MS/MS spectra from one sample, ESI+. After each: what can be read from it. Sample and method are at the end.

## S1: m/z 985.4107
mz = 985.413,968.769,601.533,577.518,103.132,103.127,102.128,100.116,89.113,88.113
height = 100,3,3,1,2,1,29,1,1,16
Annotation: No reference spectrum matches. Formula: undetermined. Low-mass fragments fit 102.128 C6H16N+, 88.113 C5H14N+. RT = 10.5 min

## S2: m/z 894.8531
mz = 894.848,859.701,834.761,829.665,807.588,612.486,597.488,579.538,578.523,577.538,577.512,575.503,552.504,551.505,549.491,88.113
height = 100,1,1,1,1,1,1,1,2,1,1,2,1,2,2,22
annotation = C56H112NO6+ (precursor),-,-,-,-,-,-,-,-,-,-,-,-,C35H67O4+,-,-
Annotation: Composition C56H112NO6+; not identified further. Likely class: Glycerolipids. A better scan would help confirm this. (p = 0.91). RT = 10.5 min

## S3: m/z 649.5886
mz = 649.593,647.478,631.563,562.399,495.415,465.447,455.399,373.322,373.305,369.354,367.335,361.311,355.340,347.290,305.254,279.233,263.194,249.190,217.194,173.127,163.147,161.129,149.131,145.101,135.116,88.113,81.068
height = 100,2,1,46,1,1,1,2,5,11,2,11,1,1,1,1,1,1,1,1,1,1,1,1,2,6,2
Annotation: Tentative composition C45H77O2+. A better scan would help confirm this. RT = 10.8 min

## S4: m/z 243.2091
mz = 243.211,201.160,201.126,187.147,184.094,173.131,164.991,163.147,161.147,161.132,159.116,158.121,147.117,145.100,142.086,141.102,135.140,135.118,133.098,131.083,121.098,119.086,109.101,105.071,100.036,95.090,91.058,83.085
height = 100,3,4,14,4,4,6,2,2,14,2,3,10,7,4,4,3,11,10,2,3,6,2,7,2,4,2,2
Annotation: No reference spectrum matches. Formula: undetermined. Precursor loses C4H8 to 187.147. Low-mass fragments fit 161.132 C12H17+, 147.117 C11H15+, 135.118 C10H15+, 109.101 C8H13+, 83.085 C6H11+. RT = 11.0 min

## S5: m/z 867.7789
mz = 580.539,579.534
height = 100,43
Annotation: Composition C55H104NaO5+; not identified further. Another ion of the same compound would help confirm this. RT = 11.0 min

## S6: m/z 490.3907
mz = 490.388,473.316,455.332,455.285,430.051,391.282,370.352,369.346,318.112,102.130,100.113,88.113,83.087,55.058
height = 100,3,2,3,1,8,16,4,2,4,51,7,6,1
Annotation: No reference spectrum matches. Formula: undetermined. Low-mass fragments fit 100.113 C6H14N+, 88.113 C5H14N+. RT = 11.0 min

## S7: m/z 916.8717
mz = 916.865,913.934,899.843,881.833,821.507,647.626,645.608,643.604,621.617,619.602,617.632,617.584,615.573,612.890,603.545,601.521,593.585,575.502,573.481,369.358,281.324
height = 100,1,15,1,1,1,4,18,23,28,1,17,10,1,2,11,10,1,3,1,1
annotation = C59H114NO5+ (precursor),-,C59H111O5+ (NH3 lost),C59H109O4+ (H2O + NH3 lost),-,-,-,C43H79O3+,C41H81O3+,C41H79O3+,-,C41H77O3+,C41H75O3+,-,-,-,C39H77O3+,C37H67O4+,-,-,-
Annotation: Tentative composition C59H114NO5+. RT = 11.3 min

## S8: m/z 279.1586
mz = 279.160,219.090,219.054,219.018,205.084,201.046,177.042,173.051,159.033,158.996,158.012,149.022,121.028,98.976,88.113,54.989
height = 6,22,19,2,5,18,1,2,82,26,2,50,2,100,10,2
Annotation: Reads as calcium adduct ion (CaC10H27N2O4+). (p = 0.73). RT = 11.3 min

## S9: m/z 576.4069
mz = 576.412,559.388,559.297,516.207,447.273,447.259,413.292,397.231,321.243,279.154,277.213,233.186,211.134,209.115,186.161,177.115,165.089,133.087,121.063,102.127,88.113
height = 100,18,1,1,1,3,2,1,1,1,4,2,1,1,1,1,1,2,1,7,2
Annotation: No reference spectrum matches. Formula: undetermined. Low-mass fragments fit 102.127 C6H16N+, 88.113 C5H14N+. RT = 11.3 min

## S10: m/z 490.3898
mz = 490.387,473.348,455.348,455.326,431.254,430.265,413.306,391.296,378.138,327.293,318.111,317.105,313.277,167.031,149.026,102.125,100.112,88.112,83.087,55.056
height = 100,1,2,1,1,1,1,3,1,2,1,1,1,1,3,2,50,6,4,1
annotation = C30H52NO4+ (precursor),-,-,-,-,-,-,-,-,-,-,-,-,-,-,-,C6H14N+,C5H14N+,-,-
Annotation: Likely formula C30H51NO4 ([M+H]+, ion C30H52NO4+). (p = 0.85). RT = 11.4 min

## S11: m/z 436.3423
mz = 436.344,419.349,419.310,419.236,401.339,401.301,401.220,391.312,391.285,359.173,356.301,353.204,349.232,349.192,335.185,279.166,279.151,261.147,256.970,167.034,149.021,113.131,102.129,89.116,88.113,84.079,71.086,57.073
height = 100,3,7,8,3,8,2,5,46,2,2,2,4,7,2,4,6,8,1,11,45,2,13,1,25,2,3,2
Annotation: Tentative composition C26H46NO4+. A better scan would help confirm this. RT = 11.4 min

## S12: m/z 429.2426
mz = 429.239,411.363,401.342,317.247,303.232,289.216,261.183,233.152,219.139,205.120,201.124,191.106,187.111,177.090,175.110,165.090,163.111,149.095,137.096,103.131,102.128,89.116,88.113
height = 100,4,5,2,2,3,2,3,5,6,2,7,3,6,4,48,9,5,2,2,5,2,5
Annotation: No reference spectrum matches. Ranked ion formulas (unconfirmed): C24H34ClN4O+, score 0.10. Low-mass fragments fit 102.128 C6H16N+, 88.113 C5H14N+. RT = 11.9 min

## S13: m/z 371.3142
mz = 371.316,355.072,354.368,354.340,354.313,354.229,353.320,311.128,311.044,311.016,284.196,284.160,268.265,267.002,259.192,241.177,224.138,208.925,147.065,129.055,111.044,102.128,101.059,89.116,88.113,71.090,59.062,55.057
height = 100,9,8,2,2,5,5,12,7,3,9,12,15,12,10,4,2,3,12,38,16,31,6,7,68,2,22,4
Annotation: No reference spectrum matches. Formula: undetermined. Low-mass fragments fit 102.128 C6H16N+, 88.113 C5H14N+. RT = 12.2 min

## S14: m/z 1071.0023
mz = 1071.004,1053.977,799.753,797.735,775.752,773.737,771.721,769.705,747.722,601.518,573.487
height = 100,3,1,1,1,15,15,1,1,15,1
annotation = C69H132NO6+ (precursor),C69H129O6+ (NH3 lost),C53H99O4+,C53H97O4+,C51H99O4+,C51H97O4+,C51H95O4+,-,C49H95O4+,C39H69O4+,-
Annotation: Likely formula C69H128O6 ([M+NH4]+, ion C69H132NO6+). Likely class: Glycerolipids. (p = 0.90). RT = 12.3 min

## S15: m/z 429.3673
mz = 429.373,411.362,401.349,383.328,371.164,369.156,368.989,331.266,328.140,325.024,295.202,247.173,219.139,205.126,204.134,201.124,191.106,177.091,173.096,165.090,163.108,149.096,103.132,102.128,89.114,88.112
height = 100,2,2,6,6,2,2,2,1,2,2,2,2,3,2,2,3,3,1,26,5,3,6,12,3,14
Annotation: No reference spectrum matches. Formula: undetermined. Low-mass fragments fit 102.128 C6H16N+, 88.112 C5H14N+. RT = 12.4 min

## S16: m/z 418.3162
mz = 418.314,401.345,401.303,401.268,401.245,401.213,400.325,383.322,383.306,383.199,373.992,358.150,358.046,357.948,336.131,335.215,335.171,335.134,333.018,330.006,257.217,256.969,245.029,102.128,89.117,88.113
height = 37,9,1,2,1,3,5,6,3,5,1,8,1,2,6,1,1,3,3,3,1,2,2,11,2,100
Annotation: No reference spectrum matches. Formula: undetermined. Low-mass fragments fit 102.128 C6H16N+, 88.113 C5H14N+. RT = 12.7 min

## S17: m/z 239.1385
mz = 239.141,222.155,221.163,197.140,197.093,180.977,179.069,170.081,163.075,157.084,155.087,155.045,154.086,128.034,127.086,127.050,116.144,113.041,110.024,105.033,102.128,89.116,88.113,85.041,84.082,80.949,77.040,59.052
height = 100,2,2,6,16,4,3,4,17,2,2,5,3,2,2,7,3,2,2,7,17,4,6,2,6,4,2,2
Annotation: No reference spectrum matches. Ranked ion formulas (unconfirmed): C12H19N2O3+, score 0.17. Low-mass fragments fit 155.045 C6H7N2O3+, 128.034 C5H6NO3+, 127.050 C5H7N2O2+, 116.144 C7H18N+, 110.024 C5H4NO2+, 102.128 C6H16N+, 88.113 C5H14N+. RT = 13.8 min

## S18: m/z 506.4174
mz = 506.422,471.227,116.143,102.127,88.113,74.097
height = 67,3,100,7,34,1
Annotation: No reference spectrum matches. Formula: undetermined. Low-mass fragments fit 116.143 C7H18N+, 102.127 C6H16N+, 88.113 C5H14N+. RT = 13.9 min

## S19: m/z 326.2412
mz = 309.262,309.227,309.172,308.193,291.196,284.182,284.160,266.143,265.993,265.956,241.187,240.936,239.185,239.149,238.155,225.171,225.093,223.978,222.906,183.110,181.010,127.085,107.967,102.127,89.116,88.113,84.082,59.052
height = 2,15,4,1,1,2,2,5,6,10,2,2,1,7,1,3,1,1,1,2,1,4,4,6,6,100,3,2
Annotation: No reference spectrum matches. Formula: undetermined. Low-mass fragments fit 102.127 C6H16N+, 88.113 C5H14N+. RT = 14.1 min

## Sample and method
Organism: Rattus norvegicus
Study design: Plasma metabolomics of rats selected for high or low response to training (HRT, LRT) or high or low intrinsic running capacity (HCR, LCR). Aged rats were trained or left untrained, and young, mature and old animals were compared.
Strain: low responder to training (LRT)
Method: RP LC-QTOF
Material: plasma
Sex: Female
Treatment: untrained control
Time: 106 week of age
Project: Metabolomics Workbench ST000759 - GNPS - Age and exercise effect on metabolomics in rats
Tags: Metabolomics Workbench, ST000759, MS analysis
